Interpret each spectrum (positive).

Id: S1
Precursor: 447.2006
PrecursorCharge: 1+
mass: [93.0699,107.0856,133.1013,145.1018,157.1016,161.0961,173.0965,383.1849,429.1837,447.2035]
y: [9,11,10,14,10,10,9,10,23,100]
assignment: ["C7H9+","C8H11+","C10H13+","C11H13+","C12H13+","C11H13O+","C12H13O+","C23H27O5+ (loss of CH2O2 + H2O)",null,"C24H31O8+ precursor"]
Annotation: C24H31O8+; most likely C24H30O8 as [M+H]+. No structure assigned. A better scan would help confirm this. Estimated probability 0.77. Elutes at 7.4 min.

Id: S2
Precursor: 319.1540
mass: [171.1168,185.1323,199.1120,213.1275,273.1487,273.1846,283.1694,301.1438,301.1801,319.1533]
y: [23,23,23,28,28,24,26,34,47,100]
assignment: ["C13H15+","C14H17+","C14H15O+","C15H17O+","C17H21O3+ (loss of CH2O2)",null,null,"C18H21O4+ (loss of H2O)",null,"C18H23O5+ precursor"]
Annotation: Composition C18H23O5+; not identified further. Estimated probability 1.00. Elutes at 7.6 min.

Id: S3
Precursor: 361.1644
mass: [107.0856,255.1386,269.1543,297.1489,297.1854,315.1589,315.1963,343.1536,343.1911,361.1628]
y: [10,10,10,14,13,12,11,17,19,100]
assignment: ["C8H11+","C17H19O2+","C18H21O2+ (loss of C2H4O4)","C19H21O3+ (loss of CH2O2 + H2O)",null,"C19H23O4+ (loss of CH2O2)",null,"C20H23O5+ (loss of H2O)",null,"C20H25O6+ precursor"]
Annotation: C20H25O6+; most likely C20H24O6 as [M+H]+. No structure assigned. Estimated probability 0.85. Elutes at 7.6 min.

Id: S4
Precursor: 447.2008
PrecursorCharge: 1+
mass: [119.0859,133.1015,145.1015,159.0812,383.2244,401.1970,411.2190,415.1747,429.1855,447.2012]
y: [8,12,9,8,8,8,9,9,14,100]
assignment: ["C9H11+","C10H13+","C11H13+","C11H11O+",null,"C23H29O6+ (loss of CH2O2)",null,"C23H27O7+ (loss of CH4O)",null,"C24H31O8+ precursor"]
Annotation: Ion formula probably C24H31O8+. Estimated probability 0.80. Elutes at 7.5 min.

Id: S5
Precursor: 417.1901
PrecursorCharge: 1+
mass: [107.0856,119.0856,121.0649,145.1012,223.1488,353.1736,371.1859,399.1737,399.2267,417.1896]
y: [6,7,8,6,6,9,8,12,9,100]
assignment: ["C8H11+","C9H11+","C8H9O+","C11H13+","C17H19+",null,"C22H27O5+ (loss of CH2O2)",null,null,"C23H29O7+ precursor"]
Annotation: Composition C23H29O7+; not identified further. A better scan would help confirm this. Estimated probability 0.96. Elutes at 7.5 min.

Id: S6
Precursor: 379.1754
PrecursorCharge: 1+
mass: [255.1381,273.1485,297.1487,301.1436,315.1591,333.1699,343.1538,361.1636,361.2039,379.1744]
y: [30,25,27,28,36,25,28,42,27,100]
assignment: ["C17H19O2+","C17H21O3+","C19H21O3+ (loss of CH6O4)","C18H21O4+ (loss of C2H6O3)","C19H23O4+ (loss of CH2O2 + H2O)","C19H25O5+ (loss of CH2O2)","C20H23O5+ (loss of 2 H2O)",null,null,"C20H27O7+ precursor"]
Annotation: C20H27O7+; most likely C20H26O7 as [M+H]+. No structure assigned. A better scan would help confirm this. Estimated probability 0.70. Elutes at 7.4 min.

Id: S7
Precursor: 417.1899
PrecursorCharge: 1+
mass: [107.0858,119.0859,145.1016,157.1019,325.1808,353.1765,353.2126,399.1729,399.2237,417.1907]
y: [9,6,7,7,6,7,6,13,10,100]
assignment: ["C8H11+","C9H11+","C11H13+","C12H13+","C21H25O3+ (loss of C2H4O4)",null,null,null,null,"C23H29O7+ precursor"]
Annotation: Composition C23H29O7+; not identified further. A better scan would help confirm this. Estimated probability 0.98. Elutes at 7.8 min.

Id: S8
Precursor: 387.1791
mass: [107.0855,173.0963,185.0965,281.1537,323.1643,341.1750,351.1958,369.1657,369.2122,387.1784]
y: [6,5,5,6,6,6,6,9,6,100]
assignment: ["C8H11+","C12H13O+","C13H13O+","C19H21O2+","C21H23O3+ (loss of CH2O2 + H2O)","C21H25O4+ (loss of CH2O2)",null,null,null,"C22H27O6+ precursor"]
Annotation: Ion formula probably C22H27O6+. A better scan would help confirm this. Estimated probability 0.87. Elutes at 7.8 min.

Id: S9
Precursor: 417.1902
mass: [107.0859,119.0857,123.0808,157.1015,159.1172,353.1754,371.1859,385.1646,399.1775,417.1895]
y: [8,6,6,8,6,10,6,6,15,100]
assignment: ["C8H11+","C9H11+","C8H11O+","C12H13+","C12H15+","C22H25O4+ (loss of CH2O2 + H2O)","C22H27O5+ (loss of CH2O2)","C22H25O6+ (loss of CH4O)",null,"C23H29O7+ precursor"]
Annotation: Ion formula probably C23H29O7+. Estimated probability 0.59. Elutes at 7.4 min.

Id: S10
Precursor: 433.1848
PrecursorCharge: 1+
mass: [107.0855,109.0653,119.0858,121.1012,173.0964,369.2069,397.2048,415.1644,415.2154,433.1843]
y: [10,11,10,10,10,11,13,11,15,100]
assignment: ["C8H11+","C7H9O+","C9H11+","C9H13+","C12H13O+",null,null,null,null,"C23H29O8+ precursor"]
Annotation: C23H29O8+; most likely C23H28O8 as [M+H]+. No structure assigned. A better scan would help confirm this. Estimated probability 0.76. Elutes at 7.5 min.

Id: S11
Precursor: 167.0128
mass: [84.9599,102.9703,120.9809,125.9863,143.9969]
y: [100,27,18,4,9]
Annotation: Reads as inorganic or metal-containing ion. Estimated probability 0.80. Elutes at 7.5 min.

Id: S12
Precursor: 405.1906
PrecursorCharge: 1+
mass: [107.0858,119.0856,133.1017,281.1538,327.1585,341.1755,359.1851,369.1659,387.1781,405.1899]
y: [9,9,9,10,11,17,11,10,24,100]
assignment: ["C8H11+","C9H11+","C10H13+","C19H21O2+","C20H23O4+ (loss of C2H6O3)","C21H25O4+ (loss of CH2O2 + H2O)","C21H27O5+ (loss of CH2O2)",null,null,"C22H29O7+ precursor"]
Annotation: C22H29O7+; most likely C22H28O7 as [M+H]+. No structure assigned. Estimated probability 0.81. Elutes at 7.5 min.

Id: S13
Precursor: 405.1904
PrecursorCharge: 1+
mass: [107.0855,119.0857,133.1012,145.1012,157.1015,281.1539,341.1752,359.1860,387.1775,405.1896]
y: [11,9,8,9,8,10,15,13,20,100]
assignment: ["C8H11+","C9H11+","C10H13+","C11H13+","C12H13+","C19H21O2+","C21H25O4+ (loss of CH2O2 + H2O)","C21H27O5+ (loss of CH2O2)",null,"C22H29O7+ precursor"]
Annotation: Composition C22H29O7+; not identified further. Estimated probability 1.00. Elutes at 7.6 min.

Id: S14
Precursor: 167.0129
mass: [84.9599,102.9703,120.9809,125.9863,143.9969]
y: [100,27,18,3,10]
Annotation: Reads as inorganic or metal-containing ion. Estimated probability 0.80. Elutes at 7.7 min.

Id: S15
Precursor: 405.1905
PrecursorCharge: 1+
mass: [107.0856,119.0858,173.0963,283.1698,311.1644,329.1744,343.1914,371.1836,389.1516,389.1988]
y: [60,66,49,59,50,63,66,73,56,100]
assignment: ["C8H11+","C9H11+","C12H13O+","C19H23O2+","C20H23O3+ (loss of C2H6O4)","C20H25O4+ (loss of C2H4O3)","C21H27O4+ (loss of CH2O3)",null,null,null]
Annotation: C22H29O7+; most likely C22H28O7 as [M+H]+. No structure assigned. Estimated probability 0.71. Elutes at 7.7 min.

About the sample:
Source given for the study: environmental samples
Instrument: Q Exactive
Study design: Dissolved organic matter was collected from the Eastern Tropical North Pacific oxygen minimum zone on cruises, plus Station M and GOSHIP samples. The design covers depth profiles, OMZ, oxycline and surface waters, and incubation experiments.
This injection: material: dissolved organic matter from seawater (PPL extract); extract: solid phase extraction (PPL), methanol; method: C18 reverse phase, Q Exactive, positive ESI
Study: Lab ETNP 2017 and 2018
Repository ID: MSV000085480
